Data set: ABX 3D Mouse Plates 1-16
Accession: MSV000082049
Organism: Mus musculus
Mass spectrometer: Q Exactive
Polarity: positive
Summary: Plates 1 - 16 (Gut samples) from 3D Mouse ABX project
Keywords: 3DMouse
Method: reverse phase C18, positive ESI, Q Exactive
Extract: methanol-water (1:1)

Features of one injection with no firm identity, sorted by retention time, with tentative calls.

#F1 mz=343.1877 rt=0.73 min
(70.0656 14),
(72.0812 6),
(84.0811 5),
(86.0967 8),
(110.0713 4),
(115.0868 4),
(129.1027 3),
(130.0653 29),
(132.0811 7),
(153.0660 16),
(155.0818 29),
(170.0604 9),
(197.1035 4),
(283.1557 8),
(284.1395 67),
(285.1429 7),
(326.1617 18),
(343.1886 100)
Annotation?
Tentatively NC(N)=NCCCC1NC(=O)C(Cc2c[nH]c3ccccc23)NC1=O or a related isomer (C17H22N6O2, [M+H]+). (p = 0.54).
Structure candidates for C17H22N6O2 [M+H]+, most likely first: 0.54 NC(N)=NCCCC1NC(=O)C(Cc2c[nH]c3ccccc23)NC1=O; 0.46 none of these
Peak formulas, by exact mass: 343.1886 precursor; 326.1617 C17H20N5O2+ loss of NH3; 284.1395 C16H18N3O2+ loss of CH5N3; 283.1557 C16H19N4O+ loss of CH4N2O; 197.1035 C8H13N4O2+ loss of C9H10N2; 170.0604 C11H8NO+ loss of C6H15N5O; 155.0818 C7H11N2O2+ loss of C10H12N4; 153.0660 C7H9N2O2+ loss of C10H14N4; 132.0811 C9H10N+; 130.0653 C9H8N+; 129.1027 C6H13N2O+; 115.0868 C5H11N2O+; 110.0713 C5H8N3+; 86.0967 C5H12N+; 84.0811 C5H10N+; 72.0812 C4H10N+; 70.0656 C4H8N+

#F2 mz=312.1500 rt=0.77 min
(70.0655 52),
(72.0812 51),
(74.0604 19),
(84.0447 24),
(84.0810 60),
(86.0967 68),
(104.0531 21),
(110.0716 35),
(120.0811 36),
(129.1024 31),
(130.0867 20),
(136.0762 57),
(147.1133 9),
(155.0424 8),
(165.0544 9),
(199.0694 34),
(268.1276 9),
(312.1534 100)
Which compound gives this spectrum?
Low-mass fragments fit 147.1133 C6H15N2O2+, 130.0867 C6H12NO2+, 129.1024 C6H13N2O+, 120.0811 C8H10N+, 110.0716 C5H8N3+, 86.0967 C5H12N+, 84.0810 C5H10N+, 84.0447 C4H6NO+, 74.0604 C3H8NO+, 72.0812 C4H10N+, 70.0655 C4H8N+. Possible markers: 120.0811 (phenylalanine immonium), 110.0716 (histidine immonium), 86.0967 (leucine or isoleucine immonium).

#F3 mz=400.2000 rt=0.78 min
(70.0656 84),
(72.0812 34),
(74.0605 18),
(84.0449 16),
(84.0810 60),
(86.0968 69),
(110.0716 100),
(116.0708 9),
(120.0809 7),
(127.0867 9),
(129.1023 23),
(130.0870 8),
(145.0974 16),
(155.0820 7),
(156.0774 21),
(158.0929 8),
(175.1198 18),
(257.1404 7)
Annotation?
Tentatively O=C(O)C(Cc1ccccc1)NC(=O)C(Cc1cnc[nH]1)NC(=O)C1CCCN1 or a related isomer (C20H25N5O4, [M+H]+). A better scan would help confirm this. (p = 0.54).
Structure candidates for C20H25N5O4 [M+H]+, most likely first: 0.54 O=C(O)C(Cc1ccccc1)NC(=O)C(Cc1cnc[nH]1)NC(=O)C1CCCN1; 0.46 none of these
Peak formulas, by exact mass: 257.1404 C14H17N4O+ loss of C6H9NO3; 175.1198 C6H15N4O2+; 158.0929 C6H12N3O2+; 156.0774 C6H10N3O2+; 155.0820 C7H11N2O2+; 145.0974 C6H13N2O2+; 130.0870 C6H12NO2+; 129.1023 C6H13N2O+; 127.0867 C6H11N2O+; 120.0809 C8H10N+; 116.0708 C5H10NO2+; 110.0716 C5H8N3+; 86.0968 C5H12N+; 84.0810 C5H10N+; 84.0449 C4H6NO+; 74.0605 C3H8NO+; 72.0812 C4H10N+; 70.0656 C4H8N+

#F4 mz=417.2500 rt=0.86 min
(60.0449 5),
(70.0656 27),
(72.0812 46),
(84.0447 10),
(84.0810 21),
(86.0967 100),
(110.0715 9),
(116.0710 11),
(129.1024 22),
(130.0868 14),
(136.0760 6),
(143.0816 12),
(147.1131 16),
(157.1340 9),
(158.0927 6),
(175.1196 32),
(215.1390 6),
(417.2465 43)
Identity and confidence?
Candidate ion formulas, none certain: C22H33N4O4+ 0.26. Low-mass fragments fit 158.0927 C6H12N3O2+, 157.1340 C8H17N2O+, 147.1131 C6H15N2O2+, 143.0816 C6H11N2O2+, 136.0760 C8H10NO+, 130.0868 C6H12NO2+, 129.1024 C6H13N2O+, 116.0710 C5H10NO2+, 110.0715 C5H8N3+, 86.0967 C5H12N+, 84.0810 C5H10N+, 84.0447 C4H6NO+, 72.0812 C4H10N+, 70.0656 C4H8N+, 60.0449 C2H6NO+. Possible markers: 86.0967 (leucine or isoleucine immonium), 84.0810 (lysine or pipecolate immonium), 70.0656 (proline immonium).

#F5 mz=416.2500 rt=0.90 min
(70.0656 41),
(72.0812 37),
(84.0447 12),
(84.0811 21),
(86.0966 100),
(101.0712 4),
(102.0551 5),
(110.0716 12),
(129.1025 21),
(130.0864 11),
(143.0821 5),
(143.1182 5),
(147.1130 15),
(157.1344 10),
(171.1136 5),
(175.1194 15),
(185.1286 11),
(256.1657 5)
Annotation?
Best ion formula, uncertain: C18H34N5O6+. (p = 0.69).
Peak formulas, by exact mass: 256.1657 C12H22N3O3+ loss of C6H12N2O3; 185.1286 C9H17N2O2+; 175.1194 C6H15N4O2+; 171.1136 C8H15N2O2+; 157.1344 C8H17N2O+; 147.1130 C6H15N2O2+; 143.1182 C7H15N2O+; 143.0821 C6H11N2O2+; 130.0864 C6H12NO2+; 129.1025 C6H13N2O+; 110.0716 C5H8N3+; 102.0551 C4H8NO2+; 101.0712 C4H9N2O+; 86.0966 C5H12N+; 84.0811 C5H10N+; 84.0447 C4H6NO+; 72.0812 C4H10N+; 70.0656 C4H8N+

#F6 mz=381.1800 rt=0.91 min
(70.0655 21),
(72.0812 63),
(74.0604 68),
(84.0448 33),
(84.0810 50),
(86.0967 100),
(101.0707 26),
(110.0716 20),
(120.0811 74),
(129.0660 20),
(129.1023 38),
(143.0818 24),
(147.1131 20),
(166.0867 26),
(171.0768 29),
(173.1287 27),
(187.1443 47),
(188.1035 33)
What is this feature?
Candidate ion formulas, none certain: C22H25N2O4+ 0.37. Low-mass fragments fit 173.1287 C8H17N2O2+, 171.0768 C7H11N2O3+, 147.1131 C6H15N2O2+, 143.0818 C6H11N2O2+, 129.1023 C6H13N2O+, 129.0660 C5H9N2O2+, 120.0811 C8H10N+, 110.0716 C5H8N3+, 101.0707 C4H9N2O+, 86.0967 C5H12N+, 84.0810 C5H10N+, 84.0448 C4H6NO+, 74.0604 C3H8NO+, 72.0812 C4H10N+, 70.0655 C4H8N+. Possible markers: 120.0811 (phenylalanine immonium), 110.0716 (histidine immonium), 86.0967 (leucine or isoleucine immonium).

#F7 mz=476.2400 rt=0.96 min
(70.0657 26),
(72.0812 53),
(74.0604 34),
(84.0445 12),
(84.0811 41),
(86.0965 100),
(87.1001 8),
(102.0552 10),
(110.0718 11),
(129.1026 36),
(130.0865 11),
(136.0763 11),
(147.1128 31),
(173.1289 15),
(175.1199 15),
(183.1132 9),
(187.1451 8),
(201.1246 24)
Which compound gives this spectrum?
Low-mass fragments fit 173.1289 C8H17N2O2+, 147.1128 C6H15N2O2+, 136.0763 C8H10NO+, 130.0865 C6H12NO2+, 129.1026 C6H13N2O+, 102.0552 C4H8NO2+, 86.0965 C5H12N+, 84.0811 C5H10N+, 84.0445 C4H6NO+, 74.0604 C3H8NO+, 72.0812 C4H10N+, 70.0657 C4H8N+. Possible markers: 86.0965 (leucine or isoleucine immonium), 84.0811 (lysine or pipecolate immonium), 70.0657 (proline immonium).

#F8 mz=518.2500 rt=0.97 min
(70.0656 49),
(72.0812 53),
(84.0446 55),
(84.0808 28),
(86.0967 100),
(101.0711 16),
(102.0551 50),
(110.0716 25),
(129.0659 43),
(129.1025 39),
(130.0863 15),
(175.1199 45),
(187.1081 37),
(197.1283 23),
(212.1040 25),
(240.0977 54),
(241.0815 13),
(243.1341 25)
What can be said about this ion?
Candidate ion formulas, none certain: C26H36N3O8+ 0.22. Low-mass fragments fit 130.0863 C6H12NO2+, 129.1025 C6H13N2O+, 129.0659 C5H9N2O2+, 110.0716 C5H8N3+, 102.0551 C4H8NO2+, 101.0711 C4H9N2O+, 86.0967 C5H12N+, 84.0808 C5H10N+, 84.0446 C4H6NO+, 72.0812 C4H10N+, 70.0656 C4H8N+. Possible markers: 110.0716 (histidine immonium), 86.0967 (leucine or isoleucine immonium), 84.0808 (lysine or pipecolate immonium).

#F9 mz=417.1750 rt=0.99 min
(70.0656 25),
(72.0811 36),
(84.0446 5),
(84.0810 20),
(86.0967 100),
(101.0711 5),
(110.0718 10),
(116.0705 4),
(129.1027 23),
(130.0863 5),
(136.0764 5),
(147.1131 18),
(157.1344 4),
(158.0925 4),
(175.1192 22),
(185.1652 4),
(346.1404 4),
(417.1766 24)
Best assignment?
Likely formula C18H26N4O6 ([M+Na]+, ion C18H26N4NaO6+). Likely class: Polypeptides. (p = 0.89).
Peak formulas, by exact mass: 417.1766 precursor; 185.1652 C10H21N2O+; 175.1192 C6H15N4O2+; 147.1131 C6H15N2O2+; 136.0764 C8H10NO+; 130.0863 C6H12NO2+; 129.1027 C6H13N2O+; 110.0718 C5H8N3+; 101.0711 C4H9N2O+; 86.0967 C5H12N+; 84.0810 C5H10N+; 84.0446 C4H6NO+; 72.0811 C4H10N+; 70.0656 C4H8N+

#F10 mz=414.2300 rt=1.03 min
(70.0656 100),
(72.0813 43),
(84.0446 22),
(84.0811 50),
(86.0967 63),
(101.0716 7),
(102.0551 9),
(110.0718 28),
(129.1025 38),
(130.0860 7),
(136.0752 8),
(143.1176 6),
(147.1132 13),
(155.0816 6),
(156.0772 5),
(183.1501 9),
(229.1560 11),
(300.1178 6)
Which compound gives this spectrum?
Low-mass fragments fit 155.0816 C7H11N2O2+, 147.1132 C6H15N2O2+, 129.1025 C6H13N2O+, 102.0551 C4H8NO2+, 101.0716 C4H9N2O+, 86.0967 C5H12N+, 84.0811 C5H10N+, 84.0446 C4H6NO+, 72.0813 C4H10N+, 70.0656 C4H8N+. Possible markers: 86.0967 (leucine or isoleucine immonium), 84.0811 (lysine or pipecolate immonium), 84.0446 (glutamate or glutamine fragment).

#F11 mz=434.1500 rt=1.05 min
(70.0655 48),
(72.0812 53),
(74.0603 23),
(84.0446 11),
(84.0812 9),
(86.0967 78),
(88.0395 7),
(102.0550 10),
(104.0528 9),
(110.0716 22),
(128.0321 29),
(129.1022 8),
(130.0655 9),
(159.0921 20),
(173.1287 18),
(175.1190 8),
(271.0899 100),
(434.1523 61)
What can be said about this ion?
Candidate ion formulas, none certain: C19H24N5O5S+ 0.18. Low-mass fragments fit 173.1287 C8H17N2O2+, 159.0921 C10H11N2+, 130.0655 C9H8N+, 110.0716 C5H8N3+, 102.0550 C4H8NO2+, 88.0395 C3H6NO2+, 86.0967 C5H12N+, 84.0812 C5H10N+, 84.0446 C4H6NO+, 74.0603 C3H8NO+, 72.0812 C4H10N+, 70.0655 C4H8N+. Possible markers: 159.0921 (tryptophan immonium), 110.0716 (histidine immonium), 86.0967 (leucine or isoleucine immonium).

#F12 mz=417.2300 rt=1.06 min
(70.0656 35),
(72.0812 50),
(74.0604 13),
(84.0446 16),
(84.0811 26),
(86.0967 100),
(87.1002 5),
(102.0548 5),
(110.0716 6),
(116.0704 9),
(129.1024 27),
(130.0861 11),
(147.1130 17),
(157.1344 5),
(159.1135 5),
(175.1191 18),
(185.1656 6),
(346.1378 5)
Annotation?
Low-mass fragments fit 147.1130 C6H15N2O2+, 129.1024 C6H13N2O+, 116.0704 C5H10NO2+, 110.0716 C5H8N3+, 102.0548 C4H8NO2+, 86.0967 C5H12N+, 84.0811 C5H10N+, 84.0446 C4H6NO+, 74.0604 C3H8NO+, 72.0812 C4H10N+, 70.0656 C4H8N+. Possible markers: 86.0967 (leucine or isoleucine immonium), 84.0811 (lysine or pipecolate immonium), 84.0446 (glutamate or glutamine fragment).

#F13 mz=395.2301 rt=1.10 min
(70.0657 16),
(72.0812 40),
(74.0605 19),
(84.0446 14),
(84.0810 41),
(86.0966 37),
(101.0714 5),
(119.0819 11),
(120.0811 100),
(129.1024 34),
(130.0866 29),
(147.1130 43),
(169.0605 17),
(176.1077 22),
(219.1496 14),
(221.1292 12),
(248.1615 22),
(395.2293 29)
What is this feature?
Likely formula C19H30N4O5 ([M+H]+, ion C19H31N4O5+). (p = 0.90).
Structure candidates for C19H30N4O5 [M+H]+, most likely first: 0.11 FTK, CC(O)C(NC(=O)C(N)Cc1ccccc1)C(=O)NC(CCCCN)C(=O)O; 0.05 threonylphenylalanyllysine, CC(O)C(N)C(=O)NC(Cc1ccccc1)C(=O)NC(CCCCN)C(=O)O; 0.84 none of these
Peak formulas, by exact mass: 395.2293 precursor; 248.1615 C10H22N3O4+ loss of C9H9NO; 221.1292 C12H17N2O2+ loss of C7H14N2O3; 219.1496 C13H19N2O+ loss of C6H12N2O4; 176.1077 C11H14NO+; 169.0605 C7H9N2O3+; 147.1130 C6H15N2O2+; 130.0866 C6H12NO2+; 129.1024 C6H13N2O+; 120.0811 C8H10N+; 119.0819 C4H11N2O2+; 101.0714 C4H9N2O+; 86.0966 C5H12N+; 84.0810 C5H10N+; 84.0446 C4H6NO+; 74.0605 C3H8NO+; 72.0812 C4H10N+; 70.0657 C4H8N+

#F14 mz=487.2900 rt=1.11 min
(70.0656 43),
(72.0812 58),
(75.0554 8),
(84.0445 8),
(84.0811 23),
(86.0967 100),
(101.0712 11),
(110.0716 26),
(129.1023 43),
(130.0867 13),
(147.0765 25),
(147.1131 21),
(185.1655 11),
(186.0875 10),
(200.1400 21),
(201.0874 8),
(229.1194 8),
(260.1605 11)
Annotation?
Best ion formula, uncertain: C21H39N6O7+. Another ion of the same compound would help confirm this. (p = 0.54).
Peak formulas, by exact mass: 260.1605 C11H22N3O4+; 201.0874 C8H13N2O4+; 200.1400 C9H18N3O2+; 186.0875 C7H12N3O3+; 185.1655 C10H21N2O+; 147.1131 C6H15N2O2+; 147.0765 C5H11N2O3+; 130.0867 C6H12NO2+; 129.1023 C6H13N2O+; 110.0716 C5H8N3+; 101.0712 C4H9N2O+; 86.0967 C5H12N+; 84.0811 C5H10N+; 84.0445 C4H6NO+; 75.0554 C2H7N2O+; 72.0812 C4H10N+; 70.0656 C4H8N+

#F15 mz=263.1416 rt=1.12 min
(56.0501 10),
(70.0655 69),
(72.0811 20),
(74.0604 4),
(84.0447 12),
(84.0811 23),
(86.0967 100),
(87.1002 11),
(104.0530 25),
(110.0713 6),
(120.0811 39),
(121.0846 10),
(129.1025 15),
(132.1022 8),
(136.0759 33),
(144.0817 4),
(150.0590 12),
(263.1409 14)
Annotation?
Likely formula C14H18N2O3 ([M+H]+, ion C14H19N2O3+). (p = 0.75).
Peak formulas, by exact mass: 263.1409 precursor; 136.0759 C8H10NO+ loss of C6H9NO2; 132.1022 C6H14NO2+ loss of C8H5NO; 129.1025 C6H13N2O+ loss of C8H6O2; 120.0811 C8H10N+ loss of C6H9NO3; 86.0967 C5H12N+ loss of C9H7NO3; 84.0811 C5H10N+ loss of C9H9NO3; 84.0447 C4H6NO+ loss of C10H13NO2; 72.0811 C4H10N+ loss of C10H9NO3; 70.0655 C4H8N+ loss of C10H11NO3; 56.0501 C3H6N+

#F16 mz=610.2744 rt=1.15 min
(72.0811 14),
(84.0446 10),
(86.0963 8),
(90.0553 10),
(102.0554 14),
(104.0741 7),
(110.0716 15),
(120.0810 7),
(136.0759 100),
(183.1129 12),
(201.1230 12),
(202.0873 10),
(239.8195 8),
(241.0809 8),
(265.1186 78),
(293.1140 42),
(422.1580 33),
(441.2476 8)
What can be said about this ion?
Likely formula C27H39N5O11 ([M+H]+, ion C27H40N5O11+). (p = 0.80).
Peak formulas, by exact mass: 293.1140 C14H17N2O5+; 265.1186 C13H17N2O4+; 202.0873 C12H12NO2+; 201.1230 C9H17N2O3+; 183.1129 C9H15N2O2+; 136.0759 C8H10NO+; 120.0810 C8H10N+; 110.0716 C5H8N3+; 102.0554 C4H8NO2+; 90.0553 C3H8NO2+; 86.0963 C5H12N+; 84.0446 C4H6NO+; 72.0811 C4H10N+

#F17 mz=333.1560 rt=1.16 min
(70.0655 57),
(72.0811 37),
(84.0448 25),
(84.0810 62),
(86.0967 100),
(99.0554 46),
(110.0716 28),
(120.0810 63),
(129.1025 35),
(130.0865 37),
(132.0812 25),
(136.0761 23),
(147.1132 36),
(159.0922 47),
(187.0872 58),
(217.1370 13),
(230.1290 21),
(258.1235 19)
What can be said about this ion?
Likely CC(N)C(=O)NC(Cc1c[nH]c2ccccc12)C(=O)NCC(=O)O or a close isomer (C16H20N4O4, [M+H]+). (p = 0.72).
Structure candidates for C16H20N4O4 [M+H]+, most likely first: 0.72 CC(N)C(=O)NC(Cc1c[nH]c2ccccc12)C(=O)NCC(=O)O; 0.28 none of these
Peak formulas, by exact mass: 258.1235 C14H16N3O2+ loss of C2H5NO2; 230.1290 C13H16N3O+ loss of C3H5NO3; 187.0872 C11H11N2O+ loss of C5H10N2O3; 159.0922 C10H11N2+ loss of C6H10N2O4; 147.1132 C6H15N2O2+ loss of C10H6N2O2; 136.0761 C8H10NO+ loss of C8H11N3O3; 132.0812 C9H10N+; 130.0865 C6H12NO2+; 129.1025 C6H13N2O+; 120.0810 C8H10N+; 110.0716 C5H8N3+; 99.0554 C4H7N2O+; 86.0967 C5H12N+; 84.0810 C5H10N+; 84.0448 C4H6NO+; 72.0811 C4H10N+; 70.0655 C4H8N+

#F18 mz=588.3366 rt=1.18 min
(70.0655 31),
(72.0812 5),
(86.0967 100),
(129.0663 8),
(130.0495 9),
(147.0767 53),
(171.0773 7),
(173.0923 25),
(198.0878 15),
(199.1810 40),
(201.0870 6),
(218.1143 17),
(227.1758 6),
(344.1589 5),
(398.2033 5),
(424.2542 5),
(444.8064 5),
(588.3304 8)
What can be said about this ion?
Likely formula C25H45N7O9 ([M+H]+, ion C25H46N7O9+). A better scan would help confirm this. (p = 0.77).
Peak formulas, by exact mass: 588.3304 precursor; 398.2033 C17H28N5O6+ loss of C8H18N2O3; 227.1758 C12H23N2O2+; 201.0870 C8H13N2O4+; 199.1810 C11H23N2O+; 198.0878 C8H12N3O3+; 173.0923 C7H13N2O3+; 171.0773 C7H11N2O3+; 147.0767 C5H11N2O3+; 130.0495 C5H8NO3+; 129.0663 C5H9N2O2+; 86.0967 C5H12N+; 72.0812 C4H10N+; 70.0655 C4H8N+

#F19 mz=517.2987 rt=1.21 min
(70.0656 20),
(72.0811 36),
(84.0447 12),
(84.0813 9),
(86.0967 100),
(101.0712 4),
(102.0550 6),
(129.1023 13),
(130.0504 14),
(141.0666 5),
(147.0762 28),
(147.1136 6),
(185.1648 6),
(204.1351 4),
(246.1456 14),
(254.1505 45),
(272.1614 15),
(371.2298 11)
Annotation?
Best ion formula, uncertain: C22H41N6O8+. (p = 0.73).
Peak formulas, by exact mass: 371.2298 C17H31N4O5+ loss of C5H10N2O3; 272.1614 C12H22N3O4+; 254.1505 C12H20N3O3+; 246.1456 C10H20N3O4+; 185.1648 C10H21N2O+; 147.1136 C6H15N2O2+; 147.0762 C5H11N2O3+; 141.0666 C6H9N2O2+; 130.0504 C5H8NO3+; 129.1023 C6H13N2O+; 102.0550 C4H8NO2+; 86.0967 C5H12N+; 84.0813 C5H10N+; 84.0447 C4H6NO+; 72.0811 C4H10N+; 70.0656 C4H8N+

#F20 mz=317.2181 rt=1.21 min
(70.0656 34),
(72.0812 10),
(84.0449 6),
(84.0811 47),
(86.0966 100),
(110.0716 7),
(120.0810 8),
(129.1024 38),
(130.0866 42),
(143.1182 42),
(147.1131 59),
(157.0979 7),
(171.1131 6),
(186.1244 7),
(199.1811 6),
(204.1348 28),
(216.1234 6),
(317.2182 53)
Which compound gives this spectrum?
Tentatively isoleucylglycyllysine, CCC(C)C(N)C(=O)NCC(=O)NC(CCCCN)C(=O)O or a related isomer (C14H28N4O4, [M+H]+). (p = 0.51).
Structure candidates for C14H28N4O4 [M+H]+, most likely first: 0.15 leucylglycyllysine, CC(C)CC(N)C(=O)NCC(=O)NC(CCCCN)C(=O)O; 0.06 isoleucylglycyllysine, CCC(C)C(N)C(=O)NCC(=O)NC(CCCCN)C(=O)O; 0.79 none of these
Peak formulas, by exact mass: 317.2182 precursor; 216.1234 C10H18NO4+ loss of C4H11N3; 204.1348 C8H18N3O3+ loss of C6H11NO; 199.1811 C11H23N2O+ loss of C3H6N2O3; 186.1244 C8H16N3O2+ loss of C6H13NO2; 171.1131 C8H15N2O2+ loss of C6H14N2O2; 157.0979 C7H13N2O2+ loss of C7H16N2O2; 147.1131 C6H15N2O2+ loss of C8H14N2O2; 143.1182 C7H15N2O+ loss of C7H14N2O3; 130.0866 C6H12NO2+ loss of C8H17N3O2; 129.1024 C6H13N2O+ loss of C8H16N2O3; 120.0810 C8H10N+ loss of C6H19N3O4; 110.0716 C5H8N3+; 86.0966 C5H12N+; 84.0811 C5H10N+; 84.0449 C4H6NO+; 72.0812 C4H10N+; 70.0656 C4H8N+

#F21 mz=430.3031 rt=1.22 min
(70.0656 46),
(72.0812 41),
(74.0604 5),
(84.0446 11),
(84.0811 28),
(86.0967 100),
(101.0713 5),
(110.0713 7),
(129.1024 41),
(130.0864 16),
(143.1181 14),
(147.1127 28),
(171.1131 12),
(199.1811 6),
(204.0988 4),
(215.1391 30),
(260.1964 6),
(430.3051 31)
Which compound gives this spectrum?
Tentatively CCC(C)C(N)C(=O)NC(C(=O)NC(C)C(=O)NC(CCCCN)C(=O)O)C(C)C or a related isomer (C20H39N5O5, [M+H]+). (p = 0.52).
Peak formulas, by exact mass: 430.3051 precursor; 260.1964 C12H26N3O3+ loss of C8H14N2O2; 215.1391 C10H19N2O3+; 199.1811 C11H23N2O+; 171.1131 C8H15N2O2+; 147.1127 C6H15N2O2+; 143.1181 C7H15N2O+; 130.0864 C6H12NO2+; 129.1024 C6H13N2O+; 110.0713 C5H8N3+; 101.0713 C4H9N2O+; 86.0967 C5H12N+; 84.0811 C5H10N+; 84.0446 C4H6NO+; 74.0604 C3H8NO+; 72.0812 C4H10N+; 70.0656 C4H8N+

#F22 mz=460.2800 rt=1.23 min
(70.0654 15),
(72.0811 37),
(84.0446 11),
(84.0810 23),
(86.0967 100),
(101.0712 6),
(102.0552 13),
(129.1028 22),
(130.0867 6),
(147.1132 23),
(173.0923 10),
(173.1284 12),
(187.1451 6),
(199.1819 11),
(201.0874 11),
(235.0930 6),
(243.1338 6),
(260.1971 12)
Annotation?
Best ion formula, uncertain: C21H44NNaO6P+. This spectrum alone may not be enough to confirm it. (p = 0.64).
Peak formulas, by exact mass: 130.0867 C6H12NO2+; 102.0552 C4H8NO2+; 86.0967 C5H12N+; 84.0810 C5H10N+; 84.0446 C4H6NO+; 72.0811 C4H10N+; 70.0654 C4H8N+

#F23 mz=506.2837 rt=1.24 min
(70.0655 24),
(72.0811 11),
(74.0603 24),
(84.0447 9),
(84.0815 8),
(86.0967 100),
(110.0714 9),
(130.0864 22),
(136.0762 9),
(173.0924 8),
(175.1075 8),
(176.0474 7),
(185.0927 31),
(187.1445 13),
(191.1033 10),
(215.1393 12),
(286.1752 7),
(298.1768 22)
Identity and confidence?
Best ion formula, uncertain: C21H40N5O9+. (p = 0.65).
Structure candidates for C21H39N5O9 [M+H]+, most likely first: 0.11 CC(C)CC(NC(=O)C(NC(=O)C(N)C(C)O)C(C)O)C(=O)NC(C(=O)NC(C)C(=O)O)C(C)O (in silico); 0.89 none of these
Peak formulas, by exact mass: 298.1768 C14H24N3O4+; 215.1393 C10H19N2O3+; 191.1033 C7H15N2O4+; 187.1445 C9H19N2O2+; 185.0927 C8H13N2O3+; 175.1075 C7H15N2O3+; 173.0924 C7H13N2O3+; 136.0762 C8H10NO+; 130.0864 C6H12NO2+; 110.0714 C5H8N3+; 86.0967 C5H12N+; 84.0815 C5H10N+; 84.0447 C4H6NO+; 74.0603 C3H8NO+; 72.0811 C4H10N+; 70.0655 C4H8N+

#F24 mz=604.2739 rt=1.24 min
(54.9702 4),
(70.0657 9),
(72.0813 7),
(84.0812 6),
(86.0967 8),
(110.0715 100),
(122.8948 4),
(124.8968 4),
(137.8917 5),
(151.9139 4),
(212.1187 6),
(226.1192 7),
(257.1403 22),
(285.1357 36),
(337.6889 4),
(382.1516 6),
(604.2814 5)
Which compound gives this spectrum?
Best ion formula, uncertain: C27H38N7O9+. (p = 0.67).
Peak formulas, by exact mass: 285.1357 C15H17N4O2+; 257.1403 C14H17N4O+; 226.1192 C10H16N3O3+; 212.1187 C13H14N3+; 110.0715 C5H8N3+; 86.0967 C5H12N+; 84.0812 C5H10N+; 72.0813 C4H10N+; 70.0657 C4H8N+

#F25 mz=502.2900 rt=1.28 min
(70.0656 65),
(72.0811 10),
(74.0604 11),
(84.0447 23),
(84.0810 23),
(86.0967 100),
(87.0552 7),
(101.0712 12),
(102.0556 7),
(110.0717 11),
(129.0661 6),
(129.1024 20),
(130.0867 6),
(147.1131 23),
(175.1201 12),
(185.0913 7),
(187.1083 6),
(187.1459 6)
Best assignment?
Best ion formula, uncertain: C22H40N5O8+. Another ion of the same compound would help confirm this. (p = 0.58).
Peak formulas, by exact mass: 187.1083 C8H15N2O3+; 175.1201 C6H15N4O2+; 147.1131 C6H15N2O2+; 130.0867 C6H12NO2+; 129.1024 C6H13N2O+; 129.0661 C5H9N2O2+; 110.0717 C5H8N3+; 102.0556 C4H8NO2+; 101.0712 C4H9N2O+; 87.0552 C3H7N2O+; 86.0967 C5H12N+; 84.0810 C5H10N+; 84.0447 C4H6NO+; 74.0604 C3H8NO+; 72.0811 C4H10N+; 70.0656 C4H8N+
